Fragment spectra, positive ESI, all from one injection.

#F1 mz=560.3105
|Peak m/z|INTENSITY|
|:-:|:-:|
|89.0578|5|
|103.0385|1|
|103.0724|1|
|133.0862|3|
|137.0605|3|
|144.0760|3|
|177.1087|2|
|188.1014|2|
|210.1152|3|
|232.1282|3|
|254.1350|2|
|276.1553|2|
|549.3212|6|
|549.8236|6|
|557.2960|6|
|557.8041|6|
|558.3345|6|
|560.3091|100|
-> Small ions: 144.0760 C5H10N3O2+, 103.0385 C4H7O3+. Formula: undetermined. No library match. Elutes at 3.4 min.

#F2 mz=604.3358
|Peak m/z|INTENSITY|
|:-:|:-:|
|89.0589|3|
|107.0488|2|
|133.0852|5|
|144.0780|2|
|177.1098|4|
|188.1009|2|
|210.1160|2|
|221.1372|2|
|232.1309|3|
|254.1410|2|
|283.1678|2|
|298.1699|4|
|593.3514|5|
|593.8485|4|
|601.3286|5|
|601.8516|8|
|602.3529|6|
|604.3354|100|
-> Small ions: 133.0852 C6H13O3+, 107.0488 C7H7O+, 89.0589 C4H9O2+. Formula: undetermined. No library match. Elutes at 3.5 min.

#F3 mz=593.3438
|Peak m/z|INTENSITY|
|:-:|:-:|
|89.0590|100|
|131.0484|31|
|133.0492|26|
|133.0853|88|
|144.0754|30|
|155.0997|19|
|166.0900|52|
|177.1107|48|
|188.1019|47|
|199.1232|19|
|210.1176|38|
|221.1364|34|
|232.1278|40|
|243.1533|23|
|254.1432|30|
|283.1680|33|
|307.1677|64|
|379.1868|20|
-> Small ions: 133.0853 C6H13O3+, 133.0492 C5H9O4+, 89.0590 C4H9O2+. Formula: undetermined. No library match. Elutes at 3.4 min.

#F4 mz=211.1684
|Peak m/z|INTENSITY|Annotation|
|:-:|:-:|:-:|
|83.0838|12||
|91.0529|17||
|95.0865|26||
|107.0833|17||
|109.0644|25|C7H9O+ (loss of C6H14O)|
|109.1002|80|C8H13+ (loss of C5H10O2)|
|119.0846|28||
|121.1014|26|C9H13+ (loss of C4H10O2)|
|123.0791|30|C8H11O+ (loss of C5H12O)|
|123.1169|13|C9H15+ (loss of C4H8O2)|
|133.0994|19||
|134.1039|22||
|135.1172|75|C10H15+ (loss of C3H8O2)|
|137.0948|28|C9H13O+ (loss of C4H10O)|
|138.0998|10||
|175.1478|84|C13H19+ (loss of 2 H2O)|
|193.1583|100|C13H21O+ (loss of H2O)|
|211.1691|60|C13H23O2+ (precursor)|
-> Ion C13H23O2+, likely [M+H]+ of C13H22O2; structure open. (p = 0.79). Elutes at 3.4 min.

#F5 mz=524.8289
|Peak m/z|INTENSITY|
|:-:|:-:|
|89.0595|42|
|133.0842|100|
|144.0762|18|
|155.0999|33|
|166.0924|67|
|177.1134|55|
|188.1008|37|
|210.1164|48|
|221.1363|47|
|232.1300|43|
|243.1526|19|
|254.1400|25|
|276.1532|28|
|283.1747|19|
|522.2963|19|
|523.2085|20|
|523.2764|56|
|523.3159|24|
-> Small ions: 144.0762 C5H10N3O2+, 89.0595 C4H9O2+. Formula: undetermined. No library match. Elutes at 3.4 min.

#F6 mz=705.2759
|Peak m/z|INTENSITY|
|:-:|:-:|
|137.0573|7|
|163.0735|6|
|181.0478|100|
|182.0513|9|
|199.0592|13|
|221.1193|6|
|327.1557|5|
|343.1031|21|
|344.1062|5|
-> Best ion formula, uncertain: C35H45O15+. A better scan would help confirm this. Elutes at 3.4 min.

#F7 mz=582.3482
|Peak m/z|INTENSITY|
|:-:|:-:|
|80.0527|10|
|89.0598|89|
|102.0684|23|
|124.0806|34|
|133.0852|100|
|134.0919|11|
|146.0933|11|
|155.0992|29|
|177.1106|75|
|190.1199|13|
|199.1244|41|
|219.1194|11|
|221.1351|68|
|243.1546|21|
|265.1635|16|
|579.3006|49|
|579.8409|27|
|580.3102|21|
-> Best ion formula, uncertain: C27H52NO12+. A better scan would help confirm this. Elutes at 3.4 min.

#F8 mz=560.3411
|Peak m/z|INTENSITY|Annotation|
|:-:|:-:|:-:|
|80.0556|8||
|87.0434|10|C4H7O2+|
|89.0597|70|C4H9O2+|
|102.0655|12||
|124.0794|14||
|131.0713|7||
|133.0854|100|C6H13O3+|
|134.0886|7||
|146.0939|7||
|155.0975|27||
|175.0952|7|C8H15O4+|
|177.1117|72|C8H17O4+|
|188.1043|8||
|199.1240|37||
|221.1380|47|C10H21O5+|
|243.1520|20||
|265.1648|13|C12H25O6+|
|557.3030|11||
-> Best ion formula, uncertain: C28H50NO10+. A better scan would help confirm this. (p = 0.86). Elutes at 3.4 min.

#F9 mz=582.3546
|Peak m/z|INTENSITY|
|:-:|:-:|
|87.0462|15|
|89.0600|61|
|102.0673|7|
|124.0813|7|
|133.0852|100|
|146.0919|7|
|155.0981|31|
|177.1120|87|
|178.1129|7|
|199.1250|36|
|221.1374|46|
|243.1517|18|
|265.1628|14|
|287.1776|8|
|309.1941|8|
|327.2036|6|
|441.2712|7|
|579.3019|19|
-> Small ions: 146.0919 C5H12N3O2+, 89.0600 C4H9O2+. Formula: undetermined. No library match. Elutes at 3.5 min.

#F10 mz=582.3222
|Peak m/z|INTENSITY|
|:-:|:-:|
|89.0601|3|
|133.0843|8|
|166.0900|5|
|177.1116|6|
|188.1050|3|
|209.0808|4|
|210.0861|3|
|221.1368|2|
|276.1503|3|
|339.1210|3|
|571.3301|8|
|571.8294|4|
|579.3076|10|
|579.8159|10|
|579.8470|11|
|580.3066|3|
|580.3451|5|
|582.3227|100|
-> Best ion formula, uncertain: C28H49NNaO10+. This ion alone may not settle the call. Elutes at 3.4 min.

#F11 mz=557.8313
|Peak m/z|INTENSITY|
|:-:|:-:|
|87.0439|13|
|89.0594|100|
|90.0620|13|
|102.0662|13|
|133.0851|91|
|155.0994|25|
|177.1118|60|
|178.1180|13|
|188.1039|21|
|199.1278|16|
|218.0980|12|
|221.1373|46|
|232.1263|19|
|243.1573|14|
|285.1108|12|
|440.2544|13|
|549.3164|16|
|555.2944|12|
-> Small ions: 89.0594 C4H9O2+, 87.0439 C4H7O2+. Formula: undetermined. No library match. Elutes at 3.4 min.

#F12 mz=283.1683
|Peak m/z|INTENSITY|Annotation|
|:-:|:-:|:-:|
|107.0485|100|C7H7O+ (loss of C12H16O)|
|108.0515|11||
|133.0628|7||
|189.1270|17|C13H17O+ (loss of C6H6O)|
|283.1682|37|C19H23O2+ (precursor)|
-> Best ion formula, uncertain: C19H23O2+. A better scan would help confirm this. (p = 0.90). Elutes at 3.5 min.

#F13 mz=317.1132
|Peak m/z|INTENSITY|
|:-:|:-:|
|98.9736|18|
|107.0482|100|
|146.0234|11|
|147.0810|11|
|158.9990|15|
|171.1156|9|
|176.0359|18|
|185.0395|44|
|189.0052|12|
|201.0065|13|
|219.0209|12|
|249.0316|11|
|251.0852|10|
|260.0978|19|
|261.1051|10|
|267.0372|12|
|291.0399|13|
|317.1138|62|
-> Small ions: 171.1156 C13H15+. Formula: undetermined. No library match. Elutes at 3.5 min.

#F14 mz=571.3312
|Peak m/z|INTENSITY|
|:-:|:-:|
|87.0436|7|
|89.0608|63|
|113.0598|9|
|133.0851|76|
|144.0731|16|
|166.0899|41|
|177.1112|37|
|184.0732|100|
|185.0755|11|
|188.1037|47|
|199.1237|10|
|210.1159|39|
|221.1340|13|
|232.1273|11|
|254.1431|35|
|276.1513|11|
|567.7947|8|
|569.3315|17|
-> Small ions: 113.0598 C6H9O2+, 87.0436 C4H7O2+. Formula: undetermined. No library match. Elutes at 3.4 min.

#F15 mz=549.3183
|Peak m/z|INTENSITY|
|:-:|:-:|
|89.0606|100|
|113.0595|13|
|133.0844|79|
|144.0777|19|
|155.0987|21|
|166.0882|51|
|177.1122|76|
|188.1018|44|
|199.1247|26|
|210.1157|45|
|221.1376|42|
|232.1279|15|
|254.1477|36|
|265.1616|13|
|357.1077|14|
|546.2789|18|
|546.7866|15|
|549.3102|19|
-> Small ions: 113.0595 C6H9O2+. Formula: undetermined. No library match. Elutes at 3.4 min.
